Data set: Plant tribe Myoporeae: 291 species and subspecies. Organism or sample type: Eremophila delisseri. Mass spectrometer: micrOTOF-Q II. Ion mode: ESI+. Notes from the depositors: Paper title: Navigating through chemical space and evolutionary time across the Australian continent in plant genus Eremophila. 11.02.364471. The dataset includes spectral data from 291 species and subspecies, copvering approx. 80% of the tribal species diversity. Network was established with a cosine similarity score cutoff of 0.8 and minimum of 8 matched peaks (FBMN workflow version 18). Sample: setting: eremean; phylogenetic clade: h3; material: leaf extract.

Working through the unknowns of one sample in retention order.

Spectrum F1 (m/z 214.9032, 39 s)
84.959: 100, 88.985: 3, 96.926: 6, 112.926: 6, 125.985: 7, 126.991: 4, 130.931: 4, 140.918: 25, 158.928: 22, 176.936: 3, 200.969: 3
Likely inorganic or metal-containing ion.

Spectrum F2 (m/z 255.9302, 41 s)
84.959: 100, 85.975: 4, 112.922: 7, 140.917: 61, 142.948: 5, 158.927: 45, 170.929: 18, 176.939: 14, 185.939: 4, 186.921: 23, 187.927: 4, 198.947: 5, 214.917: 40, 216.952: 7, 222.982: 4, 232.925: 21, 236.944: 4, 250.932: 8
Likely inorganic or metal-containing ion.

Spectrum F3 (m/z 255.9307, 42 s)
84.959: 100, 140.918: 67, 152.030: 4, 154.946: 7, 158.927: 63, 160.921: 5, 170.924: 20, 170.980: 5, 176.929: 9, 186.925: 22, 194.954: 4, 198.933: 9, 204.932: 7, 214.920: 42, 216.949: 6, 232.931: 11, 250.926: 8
Likely inorganic or metal-containing ion.

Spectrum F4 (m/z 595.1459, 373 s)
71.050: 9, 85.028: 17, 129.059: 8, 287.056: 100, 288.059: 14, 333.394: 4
Tentatively Tiliroside, O=C(C=Cc1ccc(O)cc1)OCC1OC(Oc2c(-c3ccc(O)cc3)oc3cc(O)cc(O)c3c2=O)C(O)C(O)C1O or a related isomer (C30H26O13, [M+H]+).
Structure candidates for C30H26O13 [M+H]+, most likely first: Tiliroside, O=C(C=Cc1ccc(O)cc1)OCC1OC(Oc2c(-c3ccc(O)cc3)oc3cc(O)cc(O)c3c2=O)C(O)C(O)C1O, p=38% | something else, p=62%

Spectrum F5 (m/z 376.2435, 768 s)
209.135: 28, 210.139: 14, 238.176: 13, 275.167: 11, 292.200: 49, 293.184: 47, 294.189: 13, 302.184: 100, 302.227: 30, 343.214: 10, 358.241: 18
Tentative composition C22H34NO4+. A better scan would help confirm this.

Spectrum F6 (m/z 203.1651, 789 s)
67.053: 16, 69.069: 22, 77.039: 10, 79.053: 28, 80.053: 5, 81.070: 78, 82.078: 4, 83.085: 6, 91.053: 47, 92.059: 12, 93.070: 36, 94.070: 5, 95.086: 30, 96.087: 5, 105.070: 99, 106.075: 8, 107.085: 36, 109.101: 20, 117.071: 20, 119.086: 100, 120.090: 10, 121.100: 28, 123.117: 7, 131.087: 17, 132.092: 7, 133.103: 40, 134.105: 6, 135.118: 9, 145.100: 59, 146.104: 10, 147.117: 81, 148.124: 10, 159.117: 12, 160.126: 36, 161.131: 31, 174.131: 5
Tentative composition C11H23O3+. A better scan would help confirm this.

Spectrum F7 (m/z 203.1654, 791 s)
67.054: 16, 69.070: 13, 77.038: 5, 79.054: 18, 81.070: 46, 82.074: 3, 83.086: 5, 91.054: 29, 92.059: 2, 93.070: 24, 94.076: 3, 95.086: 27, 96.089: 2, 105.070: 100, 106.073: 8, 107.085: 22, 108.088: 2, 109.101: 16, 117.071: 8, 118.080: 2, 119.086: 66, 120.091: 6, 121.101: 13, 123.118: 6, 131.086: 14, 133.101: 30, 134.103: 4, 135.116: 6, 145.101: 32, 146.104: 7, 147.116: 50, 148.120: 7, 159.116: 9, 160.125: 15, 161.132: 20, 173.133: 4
Ion formula C11H23O3+; adduct and structure open. A better scan would help confirm this.

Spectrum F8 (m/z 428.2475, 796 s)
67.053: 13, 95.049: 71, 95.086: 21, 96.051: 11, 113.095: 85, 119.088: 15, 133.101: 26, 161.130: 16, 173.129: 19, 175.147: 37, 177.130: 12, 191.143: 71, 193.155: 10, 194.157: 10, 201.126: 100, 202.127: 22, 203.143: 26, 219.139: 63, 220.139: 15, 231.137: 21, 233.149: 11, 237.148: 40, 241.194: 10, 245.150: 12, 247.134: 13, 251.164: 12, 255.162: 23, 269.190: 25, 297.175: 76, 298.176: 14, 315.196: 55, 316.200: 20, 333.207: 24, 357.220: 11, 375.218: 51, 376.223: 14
Tentative composition C18H38NO10+. This spectrum alone may not be enough to confirm it.

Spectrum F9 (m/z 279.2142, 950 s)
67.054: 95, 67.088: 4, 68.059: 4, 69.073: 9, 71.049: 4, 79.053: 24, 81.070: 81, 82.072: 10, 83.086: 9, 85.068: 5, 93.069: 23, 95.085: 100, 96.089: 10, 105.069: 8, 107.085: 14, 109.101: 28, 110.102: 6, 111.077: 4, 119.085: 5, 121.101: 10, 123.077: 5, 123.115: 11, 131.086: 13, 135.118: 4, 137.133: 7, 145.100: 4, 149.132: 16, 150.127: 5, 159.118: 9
Tentative composition C14H31O5+. This spectrum alone may not be enough to confirm it.

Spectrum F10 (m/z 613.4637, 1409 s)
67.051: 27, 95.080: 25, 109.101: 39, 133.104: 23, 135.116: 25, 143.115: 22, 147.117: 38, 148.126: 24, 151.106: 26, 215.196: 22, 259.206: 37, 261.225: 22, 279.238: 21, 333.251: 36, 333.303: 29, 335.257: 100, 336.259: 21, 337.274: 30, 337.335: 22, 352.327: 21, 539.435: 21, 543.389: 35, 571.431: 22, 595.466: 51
Likely Annomuricin B, CCCCCCCCCCCCC(O)C1CCC(C(O)CCCC(O)C(O)CCCCCC(O)CC2=CC(C)OC2=O)O1 or a close isomer (C35H64O8, [M+H]+).
Structure candidates for C35H64O8 [M+H]+, most likely first: Annomuricin B, CCCCCCCCCCCCC(O)C1CCC(C(O)CCCC(O)C(O)CCCCCC(O)CC2=CC(C)OC2=O)O1, p=70% | something else, p=30%

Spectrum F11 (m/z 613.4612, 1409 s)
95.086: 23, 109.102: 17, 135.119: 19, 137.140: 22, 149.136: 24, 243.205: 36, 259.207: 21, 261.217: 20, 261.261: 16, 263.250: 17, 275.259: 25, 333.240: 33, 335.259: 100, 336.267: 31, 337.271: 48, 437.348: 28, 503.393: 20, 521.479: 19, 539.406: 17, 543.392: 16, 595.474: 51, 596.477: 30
Tentative composition C35H65O8+. A better scan would help confirm this.
Structure candidates for C35H64O8 [M+H]+, most likely first: Annomuricin B, CCCCCCCCCCCCC(O)C1CCC(C(O)CCCC(O)C(O)CCCCCC(O)CC2=CC(C)OC2=O)O1, p=24% | CCCCCCCCCCCCC(O)C1CCC(C(O)CCCCC(O)CCCCCC(O)CC2=CC(C)(O)OC2=O)O1, p=12% | CCCCCCCCC(O)C(O)CCC(O)C1CCC(C(O)CCCCCCCCCCC(O)CC2=CC(C)OC2=O)O1, p=3% | something else, p=61%

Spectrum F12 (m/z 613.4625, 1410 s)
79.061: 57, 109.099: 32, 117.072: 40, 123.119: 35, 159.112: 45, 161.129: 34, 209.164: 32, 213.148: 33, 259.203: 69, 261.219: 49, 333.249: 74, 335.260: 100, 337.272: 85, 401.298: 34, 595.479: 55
Tentative composition C35H65O8+. A better scan would help confirm this.
